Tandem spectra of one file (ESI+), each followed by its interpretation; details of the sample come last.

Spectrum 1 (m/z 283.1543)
83.0493:4[C5H7O+] 83.0857:17[C6H11+] 85.0286:21[C4H5O2+] 99.0441:4 107.0856:52[C8H11+] 121.1013:5[C9H13+] 125.0962:100[C8H13O+] 139.0755:14[C8H11O2+] 139.1118:9[C9H15O+] 141.0547:25[C7H9O3+] 145.1013:14 149.0599:29[C9H9O2+] 165.0912:7[C10H13O2+] 181.1224:42[C11H17O2+] 187.1119:9[C13H15O+ loss of C2H8O4] 205.1225:24[C13H17O2+ loss of C2H6O3] 223.1331:73[C13H19O3+ loss of C2H4O2] 247.1695:5
Call: Likely formula C15H22O5 ([M+H]+, ion C15H23O5+). Observed at 7.8 min.

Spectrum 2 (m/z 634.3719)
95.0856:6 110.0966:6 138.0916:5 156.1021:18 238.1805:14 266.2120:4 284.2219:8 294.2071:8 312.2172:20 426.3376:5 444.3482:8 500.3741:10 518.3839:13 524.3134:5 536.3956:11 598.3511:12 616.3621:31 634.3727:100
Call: Losses from the precursor: H2O to 616.3621, 2 H2O to 598.3511. Formula candidates: C36H53NNaO7+ (94% of fragment height); C33H57KNO8+ (100% of fragment height). If right, neutral C36H53NO7, [M+Na]+. Assuming C36H53NNaO7+: fragments: 616.3621 C36H51NNaO6+, 500.3741 C31H50NO4+, 444.3482 C28H46NO3+, 426.3376 C28H44NO2+, 312.2172 C17H30NO4+, 294.2071 C17H28NO3+, 284.2219 C16H30NO3+, 266.2120 C16H28NO2+, 238.1805 C14H24NO2+, 156.1021 C8H14NO2+, 138.0916 C8H12NO+, 110.0966 C7H12N+, 95.0856 C7H11+. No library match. Observed at 8.3 min.

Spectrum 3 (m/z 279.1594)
95.0856:21[C7H11+] 97.0649:21[C6H9O+] 107.0856:20[C8H11+] 113.0962:33[C7H13O+] 119.0856:19[C9H11+] 121.0285:30[C7H5O2+] 145.1012:19 149.0236:25[C8H5O3+] 155.1068:96[C9H15O2+] 161.0963:19[C11H13O+] 173.1328:20[C13H17+] 187.1120:19[C13H15O+ loss of C3H8O3] 201.1276:30[C14H17O+ loss of C2H6O3] 219.1382:67[C14H19O2+ loss of C2H4O2] 233.1538:21[C15H21O2+ loss of CH2O2] 247.0967:47 261.1484:46[C16H21O3+ loss of H2O] 279.1593:100[C16H23O4+ (precursor)]
Call: Likely formula C16H22O4 ([M+H]+, ion C16H23O4+). Observed at 8.0 min.

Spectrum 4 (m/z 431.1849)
81.0701:35[C6H9+] 94.0653:27[C6H8N+] 102.0551:75[C4H8NO2+] 105.0700:18[C8H9+] 109.0650:51[C7H9O+] 122.0966:36[C8H12N+] 127.0755:58[C7H11O2+] 128.0530:21[C6H10NS+] 147.1170:18[C11H15+] 150.0916:23[C9H12NO+] 154.0323:26[C7H8NOS+] 168.1021:80[C9H14NO2+] 172.0429:30[C7H10NO2S+] 182.0637:19[C9H12NOS+] 210.0586:30[C10H12NO2S+] 228.0692:100[C10H14NO3S+] 294.1703:28[C16H24NO4+] 354.1374:48[C17H24NO5S+ loss of C2H7NO2]
Call: Best ion formula, uncertain: C19H31N2O7S+. Observed at 8.0 min.

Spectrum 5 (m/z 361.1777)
81.0701:46[C6H9+] 93.0700:49[C7H9+] 95.0857:42[C7H11+] 107.0856:74[C8H11+] 109.1013:55[C8H13+] 121.1013:82[C9H13+] 133.1012:52[C10H13+] 135.0806:48[C9H11O+] 149.0963:65[C10H13O+] 159.1170:68[C12H15+] 179.1068:100[C11H15O2+] 205.1224:96 217.1589:56[C15H21O+] 235.1695:100[C15H23O2+] 243.1746:63[C17H23O+] 261.1852:85[C17H25O2+ loss of CH5ClO3] 263.1642:55[C16H23O3+ loss of C2H7ClO2] 289.1799:72[C18H25O3+ loss of H5ClO2]
Call: Best ion formula, uncertain: C18H30ClO5+. Another ion of the same compound would help confirm this. Observed at 8.3 min.

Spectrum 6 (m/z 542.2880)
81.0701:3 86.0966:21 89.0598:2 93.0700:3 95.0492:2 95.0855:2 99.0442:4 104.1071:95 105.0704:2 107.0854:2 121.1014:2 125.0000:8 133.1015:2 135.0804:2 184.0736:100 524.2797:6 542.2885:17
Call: Formula candidates: C27H45NO8P+ (95% of fragment height). Assuming C27H45NO8P+: fragments: 184.0736 C5H15NO4P+, 125.0000 C2H6O4P+, 104.1071 C5H14NO+, 86.0966 C5H12N+. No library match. Observed at 7.9 min.

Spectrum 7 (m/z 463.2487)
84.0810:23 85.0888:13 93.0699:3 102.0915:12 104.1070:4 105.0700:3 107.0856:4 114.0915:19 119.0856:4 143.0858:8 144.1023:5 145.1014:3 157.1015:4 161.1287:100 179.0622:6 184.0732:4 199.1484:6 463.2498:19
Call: Fragments with one fitting formula: 161.1287 C7H17N2O2+, 144.1023 C7H14NO2+, 143.0858 C11H11+, 114.0915 C6H12NO+, 102.0915 C5H12NO+, 84.0810 C5H10N+. Commonly read as 84.0810 (lysine or pipecolate immonium), though other structures fit. No confident formula. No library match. Observed at 7.9 min.

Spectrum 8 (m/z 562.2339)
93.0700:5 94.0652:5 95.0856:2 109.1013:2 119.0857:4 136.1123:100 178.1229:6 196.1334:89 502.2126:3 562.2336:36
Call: Formula candidates: C21H40NO16+ (100% of fragment height); C34H32N3O5+ (100% of fragment height). Assuming C21H40NO16+: assigned ions: 196.1334 C11H18NO2+, 178.1229 C11H16NO+, 136.1123 C9H14N+, 94.0652 C6H8N+, 93.0700 C7H9+. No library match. Observed at 7.8 min.

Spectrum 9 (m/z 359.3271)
93.0701:3 95.0858:5[C7H11+] 105.0701:2 107.0857:3 109.0652:3 109.1015:5[C8H13+] 119.0857:3 120.1019:3 121.1015:3 133.1013:2 145.1013:2 157.1014:2 205.0859:2 240.2325:100[C15H30NO+] 313.1806:3 313.9953:4 341.1756:4 359.3267:9[C20H43N2O3+ (precursor)]
Call: Tentatively CCCCCCCCCCCC(=O)NCCC[N+](C)(C)CC(O)CO or a related isomer (C20H43N2O3, [M]+). Class: Fatty Acyls. Observed at 7.7 min.
Structure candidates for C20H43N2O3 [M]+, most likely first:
- 0.53 CCCCCCCCCCCC(=O)NCCC[N+](C)(C)CC(O)CO
- 0.47 not listed

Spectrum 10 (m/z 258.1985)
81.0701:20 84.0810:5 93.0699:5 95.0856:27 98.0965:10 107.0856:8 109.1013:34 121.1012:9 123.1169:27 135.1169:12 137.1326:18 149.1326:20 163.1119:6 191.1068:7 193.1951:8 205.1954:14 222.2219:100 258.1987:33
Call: Losses from the precursor: HCl to 222.2219. Fragments with one fitting formula: 149.1326 C11H17+, 137.1326 C10H17+, 135.1169 C10H15+, 123.1169 C9H15+, 121.1012 C9H13+, 109.1013 C8H13+, 107.0856 C8H11+, 98.0965 C6H12N+, 95.0856 C7H11+, 84.0810 C5H10N+, 81.0701 C6H9+. No confident formula. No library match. Observed at 8.2 min.

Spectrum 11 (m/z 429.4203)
81.0701:32[C6H9+] 84.0809:6[C5H10N+] 93.0699:6[C7H9+] 95.0856:20[C7H11+] 107.0856:8[C8H11+] 109.1013:20[C8H13+] 121.1012:9[C9H13+] 123.1169:10[C9H15+] 135.1169:13[C10H15+] 137.1326:6[C10H17+] 138.1278:16[C9H16N+] 140.1434:16[C9H18N+] 149.1326:16[C11H17+] 154.1592:7[C10H20N+] 208.2062:37[C14H26N+] 228.1597:8 276.2689:100[C19H34N+] 429.4206:55[C29H53N2+ (precursor)]
Call: Tentatively CC(C)=CCNCCCCN(CC=C(C)C)CC1C(C)=CCC2C(C)(C)CCCC12C or a related isomer (C29H52N2, [M+H]+). Observed at 8.2 min.
Structure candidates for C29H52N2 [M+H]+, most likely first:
- 0.19 CC(C)=CCNCCCCN(CC=C(C)C)CC1C(C)=CCC2C(C)(C)CCCC12C
- 0.10 CC(C)=CCCC(C)=CCCC(C)=CCNCCCCNCC=C(C)CCC=C(C)C (in silico)
- 0.71 not listed

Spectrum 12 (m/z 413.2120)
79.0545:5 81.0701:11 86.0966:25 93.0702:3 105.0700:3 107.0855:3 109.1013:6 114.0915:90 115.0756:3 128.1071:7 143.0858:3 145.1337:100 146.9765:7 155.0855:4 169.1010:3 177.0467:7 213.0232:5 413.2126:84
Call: Fragments with one fitting formula: 145.1337 C7H17N2O+, 128.1071 C7H14NO+, 114.0915 C6H12NO+, 109.1013 C8H13+, 86.0966 C5H12N+, 81.0701 C6H9+. Commonly read as 86.0966 (leucine or isoleucine immonium), though other structures fit. No confident formula. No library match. Observed at 8.3 min.

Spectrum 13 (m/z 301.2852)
81.0701:4[C6H9+] 93.0700:4 95.0855:6[C7H11+] 105.0700:5[C8H9+] 107.0856:6[C8H11+] 109.1012:4[C8H13+] 121.1012:17[C9H13+] 131.0855:5[C10H11+] 135.0805:4[C9H11O+] 145.1012:7 159.1171:5[C12H15+] 197.1326:10 205.1225:10 240.2324:100[C15H30NO+ loss of C2H7NO] 241.1211:4 255.1379:4 283.1335:6 301.2852:11[C17H37N2O2+ (precursor)]
Call: Best ion formula, uncertain: C17H37N2O2+. Observed at 8.2 min.
Structure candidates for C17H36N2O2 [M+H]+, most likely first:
- 0.50 lauramidopropyl dimethylamine oxide, CCCCCCCCCCCC(=O)NCCC[N+](C)(C)[O-]
- 0.50 not listed

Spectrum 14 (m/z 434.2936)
81.0701:14[C6H9+] 83.0857:11[C6H11+] 93.0699:5[C7H9+] 95.0856:16[C7H11+] 97.1013:7[C7H13+] 107.0856:7[C8H11+] 109.1013:14[C8H13+] 119.0857:4[C9H11+] 121.1014:7[C9H13+] 123.1169:13[C9H15+] 126.0221:100[C2H8NO3S+] 137.1325:5[C10H17+] 273.2580:5[C20H33+] 278.1421:6[C12H24NO4S+] 291.2686:9[C20H35O+] 399.1719:5 399.2232:6 416.2833:38[C22H42NO4S+ loss of H2O]
Call: A weak lead: FA 20:1;O amide of taurine, C22H43NO5S, [M+H]+. Observed at 8.2 min.

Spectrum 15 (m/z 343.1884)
81.0702:8[C6H9+] 83.0858:49[C6H11+] 89.0600:10[C4H9O2+] 93.0699:8[C7H9+] 95.0857:9[C7H11+] 98.9843:89[H4O4P+] 101.0963:38[C6H13O+] 107.0856:11[C8H11+] 119.0857:8[C9H11+] 125.0000:33[C2H6O4P+] 143.0106:84[C2H8O5P+] 145.1015:8 187.0369:12[C4H12O6P+] 199.0732:32[C6H16O5P+] 243.0996:100[C8H20O6P+] 290.1837:9 308.1944:9 343.1899:33[C14H32O7P+ (precursor)]
Call: [M+H]+ of C14H31O7P; best candidate, uncertain: bis(2-butoxyethyl) 2-hydroxyethyl phosphate, CCCCOCCOP(=O)(OCCO)OCCOCCCC. Class: Organic phosphoric acids and derivatives. Observed at 8.1 min.
Structure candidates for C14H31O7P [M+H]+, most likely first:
- 0.60 bis(2-butoxyethyl) 2-hydroxyethyl phosphate, CCCCOCCOP(=O)(OCCO)OCCOCCCC
- 0.05 CCCCOCCOCCOP(=O)(O)OCCOCCCC (in silico)
- 0.35 not listed

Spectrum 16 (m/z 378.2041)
107.0856:16[C8H11+] 109.1013:15[C8H13+] 121.1013:20[C9H13+] 149.0963:15[C10H13O+] 159.1170:21[C12H15+] 165.0911:15[C10H13O2+] 179.1068:22[C11H15O2+] 205.1224:35[C13H17O2+] 233.1173:27 235.1694:15[C15H23O2+] 243.1746:27[C17H23O+] 261.1852:61[C17H25O2+] 271.1700:23 289.1800:63 297.1613:30[C17H26ClO2+ loss of CH7NO3] 325.1550:25 343.1659:100 361.1674:21
Call: Best ion formula, uncertain: C18H33ClNO5+. Observed at 8.2 min.

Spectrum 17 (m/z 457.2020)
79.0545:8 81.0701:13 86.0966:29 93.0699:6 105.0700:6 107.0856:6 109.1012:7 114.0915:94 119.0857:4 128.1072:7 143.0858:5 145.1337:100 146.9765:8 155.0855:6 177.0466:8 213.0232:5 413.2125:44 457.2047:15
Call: Losses from the precursor: CO2 to 413.2125. Fragments with one fitting formula: 155.0855 C12H11+, 145.1337 C7H17N2O+, 128.1072 C7H14NO+, 114.0915 C6H12NO+, 109.1012 C8H13+, 107.0856 C8H11+, 105.0700 C8H9+, 93.0699 C7H9+, 86.0966 C5H12N+, 81.0701 C6H9+, 79.0545 C6H7+. Commonly read as 86.0966 (leucine or isoleucine immonium), though other structures fit. Formula candidates: C22H29N6O3S+ (92% of fragment height). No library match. Observed at 8.2 min.

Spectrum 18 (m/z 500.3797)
81.0702:4 89.0598:4 97.0649:5[C6H9O+] 99.0806:4[C6H11O+] 101.0963:3 103.0390:3 107.0859:4 115.0755:13[C6H11O2+] 117.0912:100[C6H13O2+] 119.0855:3 175.1330:46[C9H19O3+] 233.1748:16[C12H25O4+] 251.1857:4[C12H27O5+] 291.2179:4 306.2793:8 309.2272:4 311.2579:10 483.3527:8[C24H51O9+ loss of NH3]
Call: [M+NH4]+ of C24H50O9, probably PPG (8), CC(O)COC(C)COC(C)COC(C)COC(C)COC(C)COC(C)COC(C)CO. Class: Organooxygen compounds. Observed at 7.6 min.
Structure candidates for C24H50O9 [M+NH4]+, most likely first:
- 0.74 PPG (8), CC(O)COC(C)COC(C)COC(C)COC(C)COC(C)COC(C)COC(C)CO
- 0.05 OCCCOCCCOCCCOCCCOCCCOCCCOCCCOCCCO
- 0.04 CC(O)COC(C)COC(C)COC(C)COCC(C)OCC(C)OCC(C)OCC(C)O
- 0.17 not listed

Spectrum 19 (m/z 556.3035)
86.0966:21[C5H12N+] 104.1071:77[C5H14NO+] 125.0000:8[C2H6O4P+] 184.0735:100[C5H15NO4P+] 538.2921:4[C28H45NO7P+ loss of H2O] 556.3036:13[C28H47NO8P+ (precursor)]
Call: Likely formula C28H46NO8P ([M+H]+, ion C28H47NO8P+). Class: Glycerophospholipids. Observed at 8.2 min.

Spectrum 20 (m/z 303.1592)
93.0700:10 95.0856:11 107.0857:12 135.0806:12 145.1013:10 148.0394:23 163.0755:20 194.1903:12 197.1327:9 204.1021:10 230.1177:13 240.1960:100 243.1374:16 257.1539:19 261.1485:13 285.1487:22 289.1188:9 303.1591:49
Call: Composition C18H23O4+; not identified further. Observed at 7.9 min.

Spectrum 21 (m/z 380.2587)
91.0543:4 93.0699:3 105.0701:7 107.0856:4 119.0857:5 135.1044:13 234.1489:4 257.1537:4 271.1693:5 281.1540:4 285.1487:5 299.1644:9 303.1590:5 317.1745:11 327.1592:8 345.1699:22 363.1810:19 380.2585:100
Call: Fragments with one fitting formula: 119.0857 C9H11+, 107.0856 C8H11+, 105.0701 C8H9+, 93.0699 C7H9+, 91.0543 C7H7+. Commonly read as 91.0543 (benzyl or tropylium), though other structures fit. No confident formula. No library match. Observed at 7.7 min.

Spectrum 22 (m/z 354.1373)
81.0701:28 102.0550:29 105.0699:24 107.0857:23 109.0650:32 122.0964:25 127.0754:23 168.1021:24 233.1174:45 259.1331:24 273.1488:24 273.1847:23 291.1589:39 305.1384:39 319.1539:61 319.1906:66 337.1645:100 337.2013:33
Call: Fragments with one fitting formula: 168.1021 C9H14NO2+, 127.0754 C7H11O2+, 122.0964 C8H12N+, 109.0650 C7H9O+, 107.0857 C8H11+, 105.0699 C8H9+, 102.0550 C4H8NO2+, 81.0701 C6H9+. No confident formula. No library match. Observed at 8.0 min.

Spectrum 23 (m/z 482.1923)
81.0701:14[C6H9+] 93.0701:13[C7H9+] 95.0856:13[C7H11+] 107.0857:16[C8H11+] 109.0650:12[C7H9O+] 119.0856:12[C9H11+] 121.1013:15[C9H13+] 133.1013:21[C10H13+] 135.0806:12[C9H11O+] 147.1169:12[C11H15+] 362.1505:20[C21H20N3O3+] 389.1374:13[C22H19N3O4+•] 404.1614:54[C23H22N3O4+ loss of C2H6O3] 422.1715:100[C23H24N3O5+ loss of C2H4O2] 447.1880:12 447.2404:12 450.1655:30[C24H24N3O6+ loss of CH4O] 482.1874:39[C25H28N3O7+ (precursor)]
Call: Likely formula C25H27N3O7 ([M+H]+, ion C25H28N3O7+). Observed at 8.0 min.

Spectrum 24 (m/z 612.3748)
79.0545:4[C6H7+] 81.0701:5[C6H9+] 85.0648:4[C5H9O+] 86.0967:9 89.0599:7[C4H9O2+] 93.0700:4 95.0493:5[C6H7O+] 99.0443:8[C5H7O2+] 104.1071:100 105.0700:4[C8H9+] 107.0857:4[C8H11+] 109.0649:5[C7H9O+] 132.1020:21 133.0864:6[C6H13O3+] 133.1014:4[C10H13+] 153.0547:4[C8H9O3+] 184.0735:21[C9H12O4+•] 612.3755:66[C32H54NO10+ (precursor)]
Call: Best ion formula, uncertain: C32H54NO10+. The call may need more than this one scan. Observed at 7.6 min.

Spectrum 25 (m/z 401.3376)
81.0701:9[C6H9+] 86.0966:100[C5H12N+] 93.0702:9[C7H9+] 95.0491:7[C6H7O+] 95.0857:7[C7H11+] 107.0858:7[C8H11+] 109.0651:7[C7H9O+] 114.0915:12[C6H12NO+] 119.0855:9[C9H11+] 131.1181:17[C6H15N2O+] 133.1015:8[C10H13+] 135.0803:6[C9H11O+] 145.1015:8 147.0805:8[C10H11O+] 189.1237:65[C8H17N2O3+] 249.1476:13 383.1816:8 383.2267:6
Call: Best ion formula, uncertain: C22H45N2O4+. The call may need more than this one scan. Observed at 8.2 min.

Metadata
Source given for the study: Ocean Environmental Samples
Mass spectrometer: Q Exactive
Study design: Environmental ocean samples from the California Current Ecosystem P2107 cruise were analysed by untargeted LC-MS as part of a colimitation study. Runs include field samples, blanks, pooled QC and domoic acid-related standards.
Method: Q Exactive
Project: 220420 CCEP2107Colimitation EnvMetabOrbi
